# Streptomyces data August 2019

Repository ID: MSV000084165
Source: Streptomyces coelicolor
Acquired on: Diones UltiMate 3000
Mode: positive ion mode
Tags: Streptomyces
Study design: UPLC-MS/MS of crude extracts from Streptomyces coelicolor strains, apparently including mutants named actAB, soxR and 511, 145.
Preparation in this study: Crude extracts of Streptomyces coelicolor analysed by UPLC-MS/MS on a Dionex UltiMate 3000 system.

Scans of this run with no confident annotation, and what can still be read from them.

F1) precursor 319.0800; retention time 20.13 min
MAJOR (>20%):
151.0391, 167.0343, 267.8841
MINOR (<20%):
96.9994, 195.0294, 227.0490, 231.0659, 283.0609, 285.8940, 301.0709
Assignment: Tentative formulas, best first: C14H16NaO7+ (55% of fragment height).

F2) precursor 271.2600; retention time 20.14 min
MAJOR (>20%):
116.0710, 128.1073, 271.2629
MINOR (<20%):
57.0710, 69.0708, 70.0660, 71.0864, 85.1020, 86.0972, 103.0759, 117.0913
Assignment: Small ions: 71.0864 C5H11+, 70.0660 C4H8N+, 69.0708 C5H9+, 57.0710 C4H9+.

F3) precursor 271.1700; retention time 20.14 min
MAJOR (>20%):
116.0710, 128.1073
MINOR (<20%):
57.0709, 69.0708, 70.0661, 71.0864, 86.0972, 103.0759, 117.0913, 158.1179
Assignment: Small ions: 86.0972 C5H12N+, 71.0864 C5H11+, 70.0661 C4H8N+, 69.0708 C5H9+, 57.0709 C4H9+.

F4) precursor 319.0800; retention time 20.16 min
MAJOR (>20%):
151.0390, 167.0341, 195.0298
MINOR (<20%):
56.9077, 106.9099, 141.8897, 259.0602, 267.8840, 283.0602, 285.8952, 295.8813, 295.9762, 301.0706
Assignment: Tentative formulas, best first: C14H16NaO7+ (56% of fragment height); C11H20KO8+ (57% of fragment height). If right, neutral C14H16O7, [M+Na]+. Assuming C14H16NaO7+: fragments: 301.0706 C14H14NaO6+, 259.0602 C14H11O5+, 195.0298 C9H7O5+, 167.0341 C8H7O4+, 151.0390 C8H7O3+.

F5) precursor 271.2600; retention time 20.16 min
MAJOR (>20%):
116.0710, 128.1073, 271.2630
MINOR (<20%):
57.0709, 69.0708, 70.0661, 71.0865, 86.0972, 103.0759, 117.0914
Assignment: Small ions: 71.0865 C5H11+, 70.0661 C4H8N+, 57.0709 C4H9+.

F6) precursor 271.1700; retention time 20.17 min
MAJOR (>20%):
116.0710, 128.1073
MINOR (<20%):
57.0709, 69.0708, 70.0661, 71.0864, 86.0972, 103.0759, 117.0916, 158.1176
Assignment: Small ions: 86.0972 C5H12N+, 71.0864 C5H11+, 70.0661 C4H8N+, 57.0709 C4H9+.

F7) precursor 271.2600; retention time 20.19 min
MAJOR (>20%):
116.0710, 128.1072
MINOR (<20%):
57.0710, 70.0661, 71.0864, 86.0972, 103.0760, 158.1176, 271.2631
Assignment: Small ions: 71.0864 C5H11+, 70.0661 C4H8N+, 57.0710 C4H9+.

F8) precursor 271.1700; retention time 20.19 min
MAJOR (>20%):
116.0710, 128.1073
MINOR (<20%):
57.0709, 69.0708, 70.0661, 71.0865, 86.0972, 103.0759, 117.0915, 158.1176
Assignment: Small ions: 86.0972 C5H12N+, 71.0865 C5H11+, 70.0661 C4H8N+, 57.0709 C4H9+.

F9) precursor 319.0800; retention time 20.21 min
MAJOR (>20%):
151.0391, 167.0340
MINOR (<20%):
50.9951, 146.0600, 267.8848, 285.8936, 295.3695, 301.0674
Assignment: Tentative formulas, best first: C11H15N2O9+ (63% of fragment height).

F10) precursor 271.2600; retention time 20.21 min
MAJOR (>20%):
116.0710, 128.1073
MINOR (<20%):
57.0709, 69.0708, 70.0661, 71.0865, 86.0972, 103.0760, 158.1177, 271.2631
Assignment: Small ions: 71.0865 C5H11+, 70.0661 C4H8N+, 57.0709 C4H9+.

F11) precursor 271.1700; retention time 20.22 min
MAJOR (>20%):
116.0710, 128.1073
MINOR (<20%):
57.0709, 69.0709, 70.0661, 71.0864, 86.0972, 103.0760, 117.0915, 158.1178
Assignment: Small ions: 86.0972 C5H12N+, 71.0864 C5H11+, 70.0661 C4H8N+, 57.0709 C4H9+.

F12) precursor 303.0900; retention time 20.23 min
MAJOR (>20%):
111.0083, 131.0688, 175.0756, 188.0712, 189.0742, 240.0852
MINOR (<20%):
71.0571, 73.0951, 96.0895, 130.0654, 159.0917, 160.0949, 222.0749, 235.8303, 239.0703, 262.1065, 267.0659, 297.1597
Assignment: Ion formula probably C16H15O6+. A better scan would help confirm this.

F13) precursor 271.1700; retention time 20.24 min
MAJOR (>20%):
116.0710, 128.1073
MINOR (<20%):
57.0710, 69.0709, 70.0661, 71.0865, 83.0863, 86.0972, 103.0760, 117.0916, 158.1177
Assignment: Small ions: 86.0972 C5H12N+, 71.0865 C5H11+, 70.0661 C4H8N+, 57.0710 C4H9+.

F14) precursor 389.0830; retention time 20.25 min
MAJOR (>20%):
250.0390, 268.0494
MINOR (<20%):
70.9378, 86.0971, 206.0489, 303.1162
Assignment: Tentative formulas, best first: C18H17N2O6S+ (85% of fragment height). Small ions: 86.0971 C5H12N+.

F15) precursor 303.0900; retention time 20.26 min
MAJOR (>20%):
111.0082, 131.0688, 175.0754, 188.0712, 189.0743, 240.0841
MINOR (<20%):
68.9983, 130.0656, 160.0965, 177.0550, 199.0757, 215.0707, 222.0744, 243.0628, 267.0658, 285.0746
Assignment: Likely formula C16H14O6 ([M+H]+, ion C16H15O6+). A better scan would help confirm this. Estimated probability 0.77.
Ranked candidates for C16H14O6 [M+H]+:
CC1(O)CC(=O)c2c(Cc3cc(O)cc(=O)o3)cccc2O1: 12%
EM18, CC1(O)CC(=O)c2c(O)cccc2C1c1cc(=O)cc(O)o1: 10%
Mutactin, Cc1cc(O)c2c(c1-c1cc(=O)cc(O)o1)CC(O)CC2=O: 4%
other: 74%
Assigned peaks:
267.0658 C16H11O4+ (2 H2O lost)
215.0707 C13H11O3+ (C3H4O3 lost)
199.0757 C13H11O2+
177.0550 C10H9O3+
175.0754 C11H11O2+
111.0082 C5H3O3+

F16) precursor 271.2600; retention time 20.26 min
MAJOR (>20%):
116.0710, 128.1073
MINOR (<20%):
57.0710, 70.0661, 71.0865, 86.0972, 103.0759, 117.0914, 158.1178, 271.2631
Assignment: Small ions: 71.0865 C5H11+, 70.0661 C4H8N+, 57.0710 C4H9+.

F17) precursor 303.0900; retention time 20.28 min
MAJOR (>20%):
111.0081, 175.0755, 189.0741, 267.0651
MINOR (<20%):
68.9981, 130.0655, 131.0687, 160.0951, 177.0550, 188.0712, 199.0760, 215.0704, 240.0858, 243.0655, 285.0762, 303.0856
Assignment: Likely formula C16H14O6 ([M+H]+, ion C16H15O6+). A better scan would help confirm this. Estimated probability 0.85.
Ranked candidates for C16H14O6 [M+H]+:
CC1(O)CC(=O)c2c(Cc3cc(O)cc(=O)o3)cccc2O1: 13%
EM18, CC1(O)CC(=O)c2c(O)cccc2C1c1cc(=O)cc(O)o1: 11%
Mutactin, Cc1cc(O)c2c(c1-c1cc(=O)cc(O)o1)CC(O)CC2=O: 4%
other: 72%
Assigned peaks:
303.0856 precursor
285.0762 C16H13O5+ (H2O lost)
267.0651 C16H11O4+ (2 H2O lost)
243.0655 C14H11O4+ (C2H4O2 lost)
215.0704 C13H11O3+ (C3H4O3 lost)
199.0760 C13H11O2+
177.0550 C10H9O3+
175.0755 C11H11O2+
111.0081 C5H3O3+
68.9981 C3HO2+

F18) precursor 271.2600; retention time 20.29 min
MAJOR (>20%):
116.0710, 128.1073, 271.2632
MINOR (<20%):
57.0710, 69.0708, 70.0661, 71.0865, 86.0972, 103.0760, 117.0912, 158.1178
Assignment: Small ions: 71.0865 C5H11+, 70.0661 C4H8N+, 57.0710 C4H9+.

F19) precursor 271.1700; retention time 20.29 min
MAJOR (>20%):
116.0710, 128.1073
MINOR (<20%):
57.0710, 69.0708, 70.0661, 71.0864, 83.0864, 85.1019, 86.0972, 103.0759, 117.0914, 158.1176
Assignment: Small ions: 86.0972 C5H12N+, 71.0864 C5H11+, 70.0661 C4H8N+, 69.0708 C5H9+, 57.0710 C4H9+.

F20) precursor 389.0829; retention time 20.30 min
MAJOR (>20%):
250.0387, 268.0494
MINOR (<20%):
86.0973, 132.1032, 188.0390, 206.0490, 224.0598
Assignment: Tentative formulas, best first: C18H17N2O6S+ (100% of fragment height). Small ions: 132.1032 C6H14NO2+, 86.0973 C5H12N+.

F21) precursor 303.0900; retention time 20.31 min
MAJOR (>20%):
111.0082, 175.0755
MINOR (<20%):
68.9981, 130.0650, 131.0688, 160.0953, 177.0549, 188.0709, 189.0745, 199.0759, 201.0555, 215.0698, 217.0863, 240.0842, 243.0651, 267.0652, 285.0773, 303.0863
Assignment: Likely formula C16H14O6 ([M+H]+, ion C16H15O6+). A better scan would help confirm this. Estimated probability 0.91.
Ranked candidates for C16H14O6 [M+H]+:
CC1(O)CC(=O)c2c(Cc3cc(O)cc(=O)o3)cccc2O1: 15%
EM18, CC1(O)CC(=O)c2c(O)cccc2C1c1cc(=O)cc(O)o1: 12%
Mutactin, Cc1cc(O)c2c(c1-c1cc(=O)cc(O)o1)CC(O)CC2=O: 4%
other: 69%
Assigned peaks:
303.0863 precursor
285.0773 C16H13O5+ (H2O lost)
267.0652 C16H11O4+ (2 H2O lost)
243.0651 C14H11O4+ (C2H4O2 lost)
217.0863 C13H13O3+ (C3H2O3 lost)
215.0698 C13H11O3+ (C3H4O3 lost)
201.0555 C12H9O3+
199.0759 C13H11O2+
177.0549 C10H9O3+
175.0755 C11H11O2+
111.0082 C5H3O3+
68.9981 C3HO2+

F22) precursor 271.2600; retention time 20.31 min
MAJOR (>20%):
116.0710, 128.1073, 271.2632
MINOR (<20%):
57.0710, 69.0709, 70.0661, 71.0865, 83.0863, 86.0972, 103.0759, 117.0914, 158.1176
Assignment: Small ions: 71.0865 C5H11+, 70.0661 C4H8N+, 57.0710 C4H9+.

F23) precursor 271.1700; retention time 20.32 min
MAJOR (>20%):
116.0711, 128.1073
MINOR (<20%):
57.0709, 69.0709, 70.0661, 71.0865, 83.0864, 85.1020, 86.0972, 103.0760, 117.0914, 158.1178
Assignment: Small ions: 86.0972 C5H12N+, 83.0864 C6H11+, 71.0865 C5H11+, 70.0661 C4H8N+, 69.0709 C5H9+, 57.0709 C4H9+.

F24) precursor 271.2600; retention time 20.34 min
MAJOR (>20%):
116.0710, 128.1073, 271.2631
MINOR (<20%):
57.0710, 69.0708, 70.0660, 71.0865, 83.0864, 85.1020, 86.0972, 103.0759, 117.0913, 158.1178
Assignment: Small ions: 71.0865 C5H11+, 70.0660 C4H8N+, 69.0708 C5H9+, 57.0710 C4H9+.

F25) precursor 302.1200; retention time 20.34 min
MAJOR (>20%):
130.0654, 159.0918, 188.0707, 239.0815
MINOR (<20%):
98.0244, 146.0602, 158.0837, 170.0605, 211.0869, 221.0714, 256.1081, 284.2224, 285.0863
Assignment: Small ions: 130.0654 C9H8N+, 98.0244 C4H4NO2+.
